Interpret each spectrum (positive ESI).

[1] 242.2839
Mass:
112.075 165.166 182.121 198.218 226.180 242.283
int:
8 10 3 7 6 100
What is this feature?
Composition C16H36N+; not identified further. Retention 11.2 min.

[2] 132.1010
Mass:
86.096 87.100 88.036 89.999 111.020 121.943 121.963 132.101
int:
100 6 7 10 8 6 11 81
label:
[C5H12N+ (CH2O2 lost)] - - - - - - [precursor]
Best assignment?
C6H14NO2+; most likely C6H13NO2 as [M+H]+. No structure assigned. A better scan would help confirm this. Estimated probability 0.75. Retention 11.5 min.
Possible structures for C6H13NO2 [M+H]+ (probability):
Isoleucine, CCC(C)C(N)C(=O)O: 13%
Leucine, CC(C)CC(N)C(=O)O: 4%
not listed: 83%

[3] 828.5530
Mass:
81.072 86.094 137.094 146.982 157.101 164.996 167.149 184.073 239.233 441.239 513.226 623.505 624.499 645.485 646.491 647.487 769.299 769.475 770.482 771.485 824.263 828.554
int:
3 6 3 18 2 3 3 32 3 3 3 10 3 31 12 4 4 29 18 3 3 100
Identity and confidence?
Losses from the precursor: C3H9N to 769.475. Small ions: 157.101 C12H13+. No formula scored well. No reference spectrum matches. Retention 11.3 min.

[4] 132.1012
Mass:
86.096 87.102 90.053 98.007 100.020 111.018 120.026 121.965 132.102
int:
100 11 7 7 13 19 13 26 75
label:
[C5H12N+ (CH2O2 lost)] - - - - - - - [precursor]
What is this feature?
C6H14NO2+; most likely C6H13NO2 as [M+H]+. No structure assigned. A better scan would help confirm this. Estimated probability 0.75. Retention 11.5 min.
Possible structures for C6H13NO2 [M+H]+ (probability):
Isoleucine, CCC(C)C(N)C(=O)O: 13%
Leucine, CC(C)CC(N)C(=O)O: 4%
not listed: 83%

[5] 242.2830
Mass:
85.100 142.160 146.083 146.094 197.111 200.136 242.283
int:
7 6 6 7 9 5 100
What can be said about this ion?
Ion formula probably C16H36N+. Retention 11.2 min.

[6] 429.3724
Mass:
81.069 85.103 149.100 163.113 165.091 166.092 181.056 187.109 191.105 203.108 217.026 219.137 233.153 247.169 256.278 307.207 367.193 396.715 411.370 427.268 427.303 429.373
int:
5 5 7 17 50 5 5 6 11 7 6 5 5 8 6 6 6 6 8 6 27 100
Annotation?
Composition C29H49O2+; not identified further. Retention 11.3 min.

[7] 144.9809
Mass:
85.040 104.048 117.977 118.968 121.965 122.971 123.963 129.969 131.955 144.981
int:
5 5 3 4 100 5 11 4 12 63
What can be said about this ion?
Ion formula probably C2H7ClO3P+. A better scan would help confirm this. Some main peaks are unassigned, so the spectrum may be mixed. Retention 11.2 min.

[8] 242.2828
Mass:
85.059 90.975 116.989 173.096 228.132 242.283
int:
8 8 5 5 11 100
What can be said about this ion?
Ion formula probably C16H36N+. Retention 11.2 min.

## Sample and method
Source: Mus musculus
Instrument: Bruker impact HD (Q-TOF)
Time: embryonic day 15.5
Study: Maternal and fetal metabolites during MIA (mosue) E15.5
